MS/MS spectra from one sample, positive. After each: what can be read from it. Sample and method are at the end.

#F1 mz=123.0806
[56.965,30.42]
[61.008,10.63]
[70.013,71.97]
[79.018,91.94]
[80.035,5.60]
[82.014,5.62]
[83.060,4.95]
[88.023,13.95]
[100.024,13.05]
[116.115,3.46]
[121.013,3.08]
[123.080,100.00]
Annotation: Ion C8H11O+, likely [M+H]+ of C8H10O; structure open. Retention 3.5 min.

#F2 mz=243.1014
[91.054,5.64] "C7H7+ (loss of C8H8O3)"
[105.070,5.99] "C8H9+ (loss of C7H6O3)"
[106.950,5.43]
[107.049,8.80] "C7H7O+ (loss of C8H8O2)"
[107.966,4.84]
[109.101,5.78]
[119.049,19.85] "C8H7O+ (loss of C7H8O2)"
[121.065,23.03] "C8H9O+ (loss of C7H6O2)"
[123.044,5.33] "C7H7O2+ (loss of C8H8O)"
[126.128,5.36]
[133.065,19.70] "C9H9O+ (loss of C6H6O2)"
[149.059,24.90] "C9H9O2+ (loss of C6H6O)"
[169.086,7.64]
[243.101,100.00] "C15H15O3+ (precursor)"
Annotation: Composition C15H15O3+; not identified further. This scan alone may not settle the call. Confidence 0.93. Retention 3.5 min.

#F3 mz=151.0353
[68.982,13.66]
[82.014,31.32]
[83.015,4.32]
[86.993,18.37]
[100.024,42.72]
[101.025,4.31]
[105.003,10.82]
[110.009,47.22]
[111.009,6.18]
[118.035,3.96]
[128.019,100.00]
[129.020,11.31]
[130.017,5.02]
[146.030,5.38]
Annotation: Reads as magnesium adduct ion (MgC5H7N2O2+). Confidence 0.79. Retention 3.5 min.

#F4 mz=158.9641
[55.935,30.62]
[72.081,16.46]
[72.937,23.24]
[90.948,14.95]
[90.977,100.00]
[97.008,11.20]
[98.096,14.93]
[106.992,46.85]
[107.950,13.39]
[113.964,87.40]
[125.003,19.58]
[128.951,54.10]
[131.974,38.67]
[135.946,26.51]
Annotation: Likely inorganic or metal-containing ion. This scan alone may not settle the call. Confidence 0.78. Retention 3.5 min.

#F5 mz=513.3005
[93.070,13.61] "C7H9+"
[126.022,100.00] "C2H8NO3S+"
[145.101,14.78] "C11H13+"
[159.117,17.21] "C12H15+"
[208.063,33.67] "C7H14NO4S+"
[209.132,17.10]
[213.164,12.26] "C16H21+"
[235.148,12.06]
[307.241,13.09]
[317.226,15.03]
[335.236,63.96]
[353.247,19.14]
[460.251,18.15] "C26H38NO4S+ (loss of 2 H2O + NH3)"
[478.261,33.35] "C26H40NO5S+ (loss of H2O + NH3)"
Annotation: Best ion formula, uncertain: C26H45N2O6S+. Another ion of the same compound would help confirm this. Confidence 0.78. Retention 3.6 min.

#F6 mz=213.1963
[55.055,10.61] "C4H7+ (loss of C8H18N2O)"
[61.040,14.72]
[69.070,9.43] "C5H9+ (loss of C7H16N2O)"
[73.040,100.00] "C2H5N2O+ (loss of C10H20)"
[83.086,11.40] "C6H11+ (loss of C6H14N2O)"
[88.076,14.23] "C4H10NO+ (loss of C8H15N)"
[97.101,20.92] "C7H13+ (loss of C5H12N2O)"
[109.101,13.88] "C8H13+ (loss of C4H12N2O)"
[121.101,15.99] "C9H13+ (loss of C3H12N2O)"
[137.096,16.39]
[149.132,11.43] "C11H17+ (loss of CH8N2O)"
[177.127,11.41]
[195.138,13.27]
[213.196,91.65] "C12H25N2O+ (precursor)"
Annotation: Ion C12H25N2O+, likely [M+H]+ of C12H24N2O; structure open. Confidence 0.85. Retention 3.6 min.

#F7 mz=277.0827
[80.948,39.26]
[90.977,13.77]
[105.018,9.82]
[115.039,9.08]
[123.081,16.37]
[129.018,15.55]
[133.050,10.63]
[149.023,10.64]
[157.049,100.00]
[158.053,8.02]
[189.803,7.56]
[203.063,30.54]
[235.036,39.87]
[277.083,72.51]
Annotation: Precursor loses C3H6 to 235.036. Small ions: 157.049 C7H9O4+, 133.050 C5H9O4+, 129.018 C5H5O4+, 123.081 C8H11O+, 115.039 C5H7O3+, 105.018 C3H5O4+. Retention 3.6 min.

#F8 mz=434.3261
[126.091,28.42] "C7H12NO+"
[199.148,21.98] "C15H19+"
[209.133,41.67] "C16H17+"
[213.164,25.42] "C16H21+"
[227.143,27.64] "C16H19O+"
[227.179,16.78] "C17H23+"
[319.242,42.63] "C24H31+ (loss of C2H13NO4)"
[335.237,19.78] "C24H31O+ (loss of C2H13NO3)"
[337.252,100.00] "C24H33O+ (loss of C2H11NO3)"
[338.256,29.61]
[355.263,18.42] "C24H35O2+ (loss of C2H9NO2)"
[380.294,96.29] "C26H38NO+ (loss of 3 H2O)"
[381.298,30.91]
[398.305,16.43] "C26H40NO2+ (loss of 2 H2O)"
Annotation: Tentatively CC(CCC(=O)OCCN)C1CCC2C3C(O)CC4CC(O)CCC4(C)C3CC(O)C12C (C26H45NO5, [M+H-H2O]+). Class: Steroids and steroid derivatives. Confidence 0.68. Retention 3.6 min.
Structure candidates for C26H45NO5 [M+H-H2O]+, most likely first: CC(CCC(=O)OCCN)C1CCC2C3C(O)CC4CC(O)CCC4(C)C3CC(O)C12C: 0.68 | other: 0.32

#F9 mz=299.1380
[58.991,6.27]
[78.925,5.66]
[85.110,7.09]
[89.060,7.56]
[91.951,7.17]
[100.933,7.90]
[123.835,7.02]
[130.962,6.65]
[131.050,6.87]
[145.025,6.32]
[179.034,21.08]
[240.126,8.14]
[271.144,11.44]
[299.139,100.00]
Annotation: Best ion formula, uncertain: C17H19N2O3+. This scan alone may not settle the call. Retention 3.6 min.

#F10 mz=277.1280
[51.024,3.66]
[53.079,4.17]
[54.075,4.11]
[69.934,4.43]
[99.889,4.00]
[129.018,9.36] "C5H5O4+ (loss of C7H16O3)"
[133.050,13.18] "C5H9O4+ (loss of C7H12O3)"
[139.003,6.44]
[146.915,4.45]
[149.023,9.66] "C8H5O3+ (loss of C4H16O4)"
[157.049,100.00] "C7H9O4+ (loss of C5H12O3)"
[197.948,4.70]
Annotation: Likely Triethyl citrate, CCOC(=O)CC(O)(CC(=O)OCC)C(=O)OCC (C12H20O7, [M+H]+). Confidence 0.90. Retention 3.6 min.
Structure candidates for C12H20O7 [M+H]+, most likely first: Triethyl citrate, CCOC(=O)CC(O)(CC(=O)OCC)C(=O)OCC: 0.90 | other: 0.10

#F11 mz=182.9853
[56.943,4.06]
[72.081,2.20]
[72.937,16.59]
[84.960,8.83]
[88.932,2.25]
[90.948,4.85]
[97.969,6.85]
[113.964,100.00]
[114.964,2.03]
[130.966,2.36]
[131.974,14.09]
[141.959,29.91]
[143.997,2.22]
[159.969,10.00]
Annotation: Likely inorganic or metal-containing ion. Confidence 0.80. Retention 3.7 min.

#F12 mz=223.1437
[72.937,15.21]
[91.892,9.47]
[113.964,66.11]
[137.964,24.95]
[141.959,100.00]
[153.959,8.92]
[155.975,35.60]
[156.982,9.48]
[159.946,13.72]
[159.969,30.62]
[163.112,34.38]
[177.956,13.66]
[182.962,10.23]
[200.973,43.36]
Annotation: Best ion formula, uncertain: C12H19N2O2+. Much of the strong signal is not assigned to this ion. Retention 3.7 min.

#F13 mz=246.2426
[57.070,1.82] "C4H9+ (loss of C10H23NO2)"
[64.978,2.47]
[70.065,2.14]
[88.076,5.37]
[95.085,1.10] "C7H11+ (loss of C7H21NO2)"
[102.091,1.70]
[106.086,6.62]
[109.065,1.01]
[124.087,11.54]
[147.117,0.93]
[156.003,0.90]
[157.063,0.86]
[228.232,5.40] "C14H30NO+ (loss of H2O)"
[246.243,100.00] "C14H32NO2+ (precursor)"
Annotation: Composition C14H32NO2+; not identified further. Confidence 1.00. Retention 3.7 min.

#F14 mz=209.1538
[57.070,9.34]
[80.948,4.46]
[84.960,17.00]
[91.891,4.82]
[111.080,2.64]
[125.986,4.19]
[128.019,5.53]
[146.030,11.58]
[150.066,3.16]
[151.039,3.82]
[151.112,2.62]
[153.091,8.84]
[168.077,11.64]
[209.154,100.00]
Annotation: Composition C13H21O2+; not identified further. This scan alone may not settle the call. Retention 3.7 min.

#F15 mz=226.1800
[81.070,12.02] "C6H9+ (loss of C7H15NO2)"
[83.086,12.99] "C6H11+ (loss of C7H13NO2)"
[90.977,100.00]
[95.085,12.30] "C7H11+ (loss of C6H13NO2)"
[97.101,7.78] "C7H13+ (loss of C6H11NO2)"
[107.086,7.67] "C8H11+ (loss of C5H13NO2)"
[121.101,9.04] "C9H13+ (loss of C4H11NO2)"
[143.997,7.29]
[158.964,8.49]
[163.148,14.97] "C12H19+ (loss of CH5NO2)"
[180.175,31.86] "C12H22N+ (loss of CH2O2)"
[208.170,10.39] "C13H22NO+ (loss of H2O)"
[209.154,16.70] "C13H21O2+ (loss of NH3)"
[226.180,37.99] "C13H24NO2+ (precursor)"
Annotation: Best ion formula, uncertain: C13H24NO2+. Confidence 0.88. Retention 3.8 min.

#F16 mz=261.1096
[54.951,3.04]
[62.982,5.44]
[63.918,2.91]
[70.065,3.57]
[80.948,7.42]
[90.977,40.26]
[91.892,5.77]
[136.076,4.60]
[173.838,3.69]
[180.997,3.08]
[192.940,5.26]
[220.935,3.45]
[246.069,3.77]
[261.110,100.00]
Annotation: Likely inorganic or metal-containing ion. Confidence 0.80. Retention 3.8 min.

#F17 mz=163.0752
[53.927,5.51]
[60.027,5.36]
[61.976,5.61]
[69.053,6.75]
[82.014,15.62]
[94.044,6.39]
[100.024,20.73]
[105.033,100.00] "C7H5O+ (loss of C3H6O)"
[118.035,11.55]
[140.030,13.45]
[163.075,25.07] "C10H11O2+ (precursor)"
Annotation: Ion C10H11O2+, likely [M+H]+ of C10H10O2; structure open. Confidence 0.86. Retention 3.8 min.
Structure candidates for C10H10O2 [M+H]+, most likely first: 3-methyl-2,4-benzodioxepine, CC1OC=c2ccccc2=CO1: 0.16 | Benzoylacetone, CC(=O)CC(=O)c1ccccc1: 0.14 | Allyl benzoate, C=CCOC(=O)c1ccccc1: 0.12 | other: 0.58

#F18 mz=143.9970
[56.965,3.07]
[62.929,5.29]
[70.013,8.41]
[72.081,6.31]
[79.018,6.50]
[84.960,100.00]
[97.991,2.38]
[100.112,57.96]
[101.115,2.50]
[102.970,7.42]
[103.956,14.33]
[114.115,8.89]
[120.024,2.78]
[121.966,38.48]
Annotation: Likely inorganic or metal-containing ion. This scan alone may not settle the call. Confidence 0.78. Retention 3.9 min.

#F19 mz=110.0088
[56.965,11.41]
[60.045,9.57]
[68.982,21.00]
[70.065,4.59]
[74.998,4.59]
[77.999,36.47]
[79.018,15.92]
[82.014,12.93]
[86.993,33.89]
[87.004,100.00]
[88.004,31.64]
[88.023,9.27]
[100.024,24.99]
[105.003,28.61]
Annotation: Reads as magnesium adduct ion (MgC3H4NO2+). Confidence 0.96. Retention 3.9 min.

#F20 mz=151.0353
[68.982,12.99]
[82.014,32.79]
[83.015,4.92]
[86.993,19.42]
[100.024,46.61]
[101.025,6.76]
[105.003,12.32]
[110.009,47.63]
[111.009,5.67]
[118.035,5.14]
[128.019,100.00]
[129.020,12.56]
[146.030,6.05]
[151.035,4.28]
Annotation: Reads as magnesium adduct ion (MgC5H7N2O2+). Confidence 0.79. Retention 3.9 min.

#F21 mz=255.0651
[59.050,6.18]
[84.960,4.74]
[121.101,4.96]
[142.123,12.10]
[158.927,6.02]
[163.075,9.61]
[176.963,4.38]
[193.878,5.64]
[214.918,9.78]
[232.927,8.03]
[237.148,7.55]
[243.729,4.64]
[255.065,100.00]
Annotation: Best ion formula, uncertain: C15H11O4+. This scan alone may not settle the call. Retention 3.9 min.

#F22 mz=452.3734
[81.070,18.76] "C6H9+"
[95.085,11.09] "C7H11+"
[109.101,17.71] "C8H13+"
[145.101,17.85] "C11H13+"
[173.133,10.67] "C13H17+"
[199.148,9.95] "C15H19+"
[201.164,10.16] "C15H21+"
[213.164,11.52] "C16H21+"
[255.210,16.63]
[363.304,13.62] "C27H39+ (loss of H11NO4)"
[381.315,100.00] "C27H41O+ (loss of H9NO3)"
[382.318,31.81]
[399.325,34.25] "C27H43O2+ (loss of 2 H2O + NH3)"
[417.336,20.89] "C27H45O3+ (loss of H2O + NH3)"
Annotation: Ion C27H50NO4+, likely [M+NH4]+ of C27H46O4; structure open. Confidence 0.96. Retention 3.9 min.
Structure candidates for C27H46O4 [M+NH4]+, most likely first: 3alpha,7alpha,12alpha-trihydroxy-5beta-cholestan-26-al, CC(C=O)CCCC(C)C1CCC2C3C(O)CC4CC(O)CCC4(C)C3CC(O)C12C: 0.12 | 5-Cholestene-3beta,7alpha,12alpha,25-tetrol, CC(CCCC(C)(C)O)C1CCC2C3C(O)C=C4CC(O)CCC4(C)C3CC(O)C12C: 0.04 | CC(CCC(O)C(C)(C)O)C1CCC2C3C(O)CC4CC(=O)CCC4(C)C3CCC12C: 0.03 | other: 0.81

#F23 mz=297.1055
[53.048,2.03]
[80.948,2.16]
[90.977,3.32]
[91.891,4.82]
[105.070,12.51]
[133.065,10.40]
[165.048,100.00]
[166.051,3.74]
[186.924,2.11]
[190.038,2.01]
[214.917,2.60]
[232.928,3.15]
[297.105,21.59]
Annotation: Tentative formulas, best first: C17H17N2OS+, score 0.87. Top candidate: [M+H]+ of C17H16N2OS. If C17H17N2OS+: assigned ions: 165.048 C8H9N2S+, 133.065 C9H9O+, 105.070 C8H9+. Retention 3.9 min.

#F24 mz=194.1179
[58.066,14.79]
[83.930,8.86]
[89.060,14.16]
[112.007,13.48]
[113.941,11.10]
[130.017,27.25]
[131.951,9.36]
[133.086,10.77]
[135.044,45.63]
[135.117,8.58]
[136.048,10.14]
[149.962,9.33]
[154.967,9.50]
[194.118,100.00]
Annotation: Best ion formula, uncertain: C11H16NO2+. This scan alone may not settle the call. Retention 3.9 min.

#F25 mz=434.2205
[90.977,14.55]
[109.101,28.47] "C8H13+"
[133.101,11.91] "C10H13+"
[179.107,13.98] "C11H15O2+"
[193.123,19.03] "C12H17O2+"
[255.211,44.82] "C19H27+ (loss of CH9NO7S)"
[256.214,12.16]
[273.221,70.12] "C19H29O+ (loss of CH7NO6S)"
[274.225,12.76]
[291.232,33.67] "C19H31O2+ (loss of CH5NO5S)"
[301.216,100.00]
[302.220,19.29]
[319.227,23.39]
[354.263,38.01] "C20H36NO4+ (loss of SO3)"
Annotation: Best ion formula, uncertain: C20H36NO7S+. Confidence 0.78. Retention 4.0 min.

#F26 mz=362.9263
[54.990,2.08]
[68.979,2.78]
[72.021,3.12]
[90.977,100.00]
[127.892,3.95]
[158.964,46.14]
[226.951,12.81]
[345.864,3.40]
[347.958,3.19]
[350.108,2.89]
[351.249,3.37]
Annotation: Reads as salt cluster ion (C5H5O10Na6+). Confidence 0.94. Retention 4.0 min.

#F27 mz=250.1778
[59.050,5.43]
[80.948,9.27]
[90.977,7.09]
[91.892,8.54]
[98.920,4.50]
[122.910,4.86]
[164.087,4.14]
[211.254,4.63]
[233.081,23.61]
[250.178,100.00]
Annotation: Composition C13H25NNaO2+; not identified further. Another ion of the same compound would help confirm this. Retention 4.1 min.

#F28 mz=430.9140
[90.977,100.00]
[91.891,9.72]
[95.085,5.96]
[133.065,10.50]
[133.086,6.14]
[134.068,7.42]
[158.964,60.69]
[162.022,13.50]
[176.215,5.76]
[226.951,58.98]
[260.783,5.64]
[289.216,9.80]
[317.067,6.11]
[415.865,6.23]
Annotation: Reads as salt cluster ion (C6H6O12Na7+). Confidence 0.84. Retention 4.1 min.

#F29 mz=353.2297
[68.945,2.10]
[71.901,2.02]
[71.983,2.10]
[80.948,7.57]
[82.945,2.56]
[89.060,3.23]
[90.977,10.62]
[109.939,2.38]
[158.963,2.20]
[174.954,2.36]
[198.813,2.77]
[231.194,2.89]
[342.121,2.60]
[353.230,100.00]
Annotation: Best ion formula, uncertain: C18H34NaO5+. This scan alone may not settle the call. Retention 4.1 min.

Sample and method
Sample origin: Mus sp.
Instrument: Q Exactive
Material: small intestine lumen contents
Title: Mice GI lumen contents
Accession: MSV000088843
